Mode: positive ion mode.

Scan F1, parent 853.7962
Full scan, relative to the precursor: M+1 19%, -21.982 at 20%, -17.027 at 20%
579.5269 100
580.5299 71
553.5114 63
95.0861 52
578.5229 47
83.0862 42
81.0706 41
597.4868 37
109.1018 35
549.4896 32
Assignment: Ion formula C52H105N2O6+; adduct and structure open. This ion alone may not settle the call. RT 1303 s. Collision energy 27.5.
Peak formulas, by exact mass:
- 81.0706: C6H9+
- 83.0862: C6H11+
- 95.0861: C7H11+
- 109.1018: C8H13+

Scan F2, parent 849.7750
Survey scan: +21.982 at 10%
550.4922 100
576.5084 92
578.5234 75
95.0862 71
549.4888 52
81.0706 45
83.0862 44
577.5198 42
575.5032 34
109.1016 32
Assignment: Ion formula C53H102NO6+; adduct and structure open. What was isolated is the M+1 isotope of that ion. RT 1303 s. Collision energy 27.5.

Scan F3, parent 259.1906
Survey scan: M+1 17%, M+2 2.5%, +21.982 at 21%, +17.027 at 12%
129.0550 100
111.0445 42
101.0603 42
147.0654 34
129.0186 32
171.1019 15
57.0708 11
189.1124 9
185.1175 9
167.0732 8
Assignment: C14H27O4+; most likely C14H26O4 as [M+H]+. No structure assigned. RT 1303 s. Collision energy 27.5.
Structure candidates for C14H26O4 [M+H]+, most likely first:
- Diisobutyl adipate, CC(C)COC(=O)CCCCC(=O)OCC(C)C, p=30%
- dibutyladipate, CCCCOC(=O)CCCCC(=O)OCCCC, p=21%
- not listed, p=49%
Peak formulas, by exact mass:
- 57.0708: C4H9+
- 101.0603: C5H9O2+
- 111.0445: C6H7O2+
- 129.0550: C6H9O3+
- 147.0654: C6H11O4+
- 171.1019: C9H15O3+ loss of C5H12O
- 185.1175: C10H17O3+ loss of C4H10O
- 189.1124: C9H17O4+ loss of C5H10

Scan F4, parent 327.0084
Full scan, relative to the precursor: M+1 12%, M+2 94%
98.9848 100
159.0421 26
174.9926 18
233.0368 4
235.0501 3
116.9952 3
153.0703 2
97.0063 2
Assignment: Best ion formula, uncertain: C9H19Cl3O4P+. RT 1304 s. Collision energy 27.5.

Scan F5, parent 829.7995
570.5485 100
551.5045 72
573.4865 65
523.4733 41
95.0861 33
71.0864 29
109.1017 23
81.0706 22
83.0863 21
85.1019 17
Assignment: Low-mass fragments fit 109.1017 C8H13+, 95.0861 C7H11+, 85.1019 C6H13+, 83.0863 C6H11+, 81.0706 C6H9+, 71.0864 C5H11+. No confident formula. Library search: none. The spectrum may be mixed. RT 1305 s. Collision energy 27.5.

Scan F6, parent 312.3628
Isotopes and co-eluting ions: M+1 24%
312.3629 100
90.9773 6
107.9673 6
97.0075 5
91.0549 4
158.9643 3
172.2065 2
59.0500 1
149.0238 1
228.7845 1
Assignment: Best ion formula, uncertain: C21H46N+. This spectrum alone may not be enough to confirm it. RT 1305 s. Collision energy 27.5.

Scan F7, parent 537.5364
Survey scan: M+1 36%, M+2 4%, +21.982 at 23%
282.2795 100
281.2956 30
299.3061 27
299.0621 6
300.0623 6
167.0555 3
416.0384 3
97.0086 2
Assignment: Likely N-[2-(hexadecanoylamino)ethyl]hexadecanamide, CCCCCCCCCCCCCCCC(=O)NCCNC(=O)CCCCCCCCCCCCCCC or a close isomer (C34H68N2O2, [M+H]+). RT 1305 s. Collision energy 27.5.
Structure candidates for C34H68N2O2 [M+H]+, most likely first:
- N-[2-(hexadecanoylamino)ethyl]hexadecanamide, CCCCCCCCCCCCCCCC(=O)NCCNC(=O)CCCCCCCCCCCCCCC, p=73%
- 2-hexyl-N-[2-(2-hexyldecanoylamino)ethyl]decanamide, CCCCCCCCC(CCCCCC)C(=O)NCCNC(=O)C(CCCCCC)CCCCCCCC, p=4%
- not listed, p=23%
Peak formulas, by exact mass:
- 281.2956: C18H37N2+
- 282.2795: C18H36NO+
- 299.3061: C18H39N2O+

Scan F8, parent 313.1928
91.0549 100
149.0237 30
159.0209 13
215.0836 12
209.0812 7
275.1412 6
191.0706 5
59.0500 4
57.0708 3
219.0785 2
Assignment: Low-mass fragments fit 91.0549 C7H7+. Commonly read as 91.0549 (benzyl or tropylium), though other structures fit. Ranked ion formulas (unconfirmed): C17H30O3P+, score 0.25. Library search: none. The spectrum may be mixed. RT 1306 s. Collision energy 27.5.

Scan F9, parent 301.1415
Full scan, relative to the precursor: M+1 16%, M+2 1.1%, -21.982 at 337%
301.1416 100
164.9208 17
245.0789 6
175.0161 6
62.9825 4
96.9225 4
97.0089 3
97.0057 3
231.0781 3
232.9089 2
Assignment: Best ion formula, uncertain: C16H22NaO4+. A better scan would help confirm this. RT 1307 s. Collision energy 27.5.

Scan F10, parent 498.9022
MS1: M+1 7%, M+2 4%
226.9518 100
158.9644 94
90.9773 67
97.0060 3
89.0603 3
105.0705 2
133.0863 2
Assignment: Reads as salt cluster ion (C7H3O10F6Na6+). RT 1307 s. Collision energy 27.5.

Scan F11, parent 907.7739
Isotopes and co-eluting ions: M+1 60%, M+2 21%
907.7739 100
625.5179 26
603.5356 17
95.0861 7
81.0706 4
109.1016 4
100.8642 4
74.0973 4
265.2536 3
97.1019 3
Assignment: Best ion formula, uncertain: C57H104NaO6+. RT 1307 s. Collision energy 27.5.
Peak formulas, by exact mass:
- 81.0706: C6H9+
- 95.0861: C7H11+
- 97.1019: C7H13+
- 109.1016: C8H13+
- 265.2536: C18H33O+
- 625.5179: C39H70NaO4+
- 907.7739: C57H104NaO6+ (precursor)

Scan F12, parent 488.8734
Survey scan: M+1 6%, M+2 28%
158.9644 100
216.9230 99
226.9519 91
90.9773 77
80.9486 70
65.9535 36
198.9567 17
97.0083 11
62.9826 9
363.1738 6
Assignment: Likely inorganic or metal-containing ion. RT 1308 s. Collision energy 27.5.

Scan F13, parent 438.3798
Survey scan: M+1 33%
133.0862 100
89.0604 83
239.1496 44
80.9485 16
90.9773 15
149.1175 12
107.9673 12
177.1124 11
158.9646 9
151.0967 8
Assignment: C23H52NO6+; most likely C23H48O6 as [M+NH4]+. No structure assigned. RT 1308 s. Collision energy 27.5.
Structure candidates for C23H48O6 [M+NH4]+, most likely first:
- 2-[2-[2-[2-(2-tridecoxyethoxy)ethoxy]ethoxy]ethoxy]ethanol, CCCCCCCCCCCCCOCCOCCOCCOCCOCCO, p=30%
- CCCCCCCCCCCC(C)OCCOCCOCCOCCOCCO (in silico), p=7%
- not listed, p=63%
Peak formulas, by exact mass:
- 149.1175: C7H17O3+
- 151.0967: C6H15O4+
- 239.1496: C10H23O6+

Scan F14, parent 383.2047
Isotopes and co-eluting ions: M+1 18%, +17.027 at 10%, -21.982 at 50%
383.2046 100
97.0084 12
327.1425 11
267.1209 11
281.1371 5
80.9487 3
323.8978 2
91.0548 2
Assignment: Ion formula C18H32NaO7+; adduct and structure open. RT 1309 s. Collision energy 27.5.
Peak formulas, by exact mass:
- 91.0548: C7H7+
- 267.1209: C12H20NaO5+
- 281.1371: C13H22NaO5+
- 327.1425: C14H24NaO7+ loss of C4H8
- 383.2046: C18H32NaO7+ (precursor)

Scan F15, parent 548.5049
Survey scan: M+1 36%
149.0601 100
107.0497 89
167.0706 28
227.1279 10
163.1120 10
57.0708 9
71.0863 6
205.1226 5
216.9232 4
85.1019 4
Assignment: Likely Irganox 1076, CCCCCCCCCCCCCCCCCCOC(=O)CCc1cc(C(C)(C)C)c(O)c(C(C)(C)C)c1 or a close isomer (C35H62O3, [M+NH4]+). RT 1309 s. Collision energy 27.5.
Structure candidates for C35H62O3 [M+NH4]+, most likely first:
- Irganox 1076, CCCCCCCCCCCCCCCCCCOC(=O)CCc1cc(C(C)(C)C)c(O)c(C(C)(C)C)c1, p=83%
- not listed, p=17%
Peak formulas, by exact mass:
- 57.0708: C4H9+
- 71.0863: C5H11+
- 85.1019: C6H13+
- 107.0497: C7H7O+
- 149.0601: C9H9O2+
- 163.1120: C11H15O+
- 167.0706: C9H11O3+
- 205.1226: C13H17O2+

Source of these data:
Source: Homo sapiens
Acquired on: Thermo Q Exactive Orbitrap
Time: day 6
Extract: hexane phase
Strain: TERT-hWA
Method: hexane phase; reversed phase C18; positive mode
Treatment: adipogenic differentiation cocktail
Material: Adipocyte spheroids
Study: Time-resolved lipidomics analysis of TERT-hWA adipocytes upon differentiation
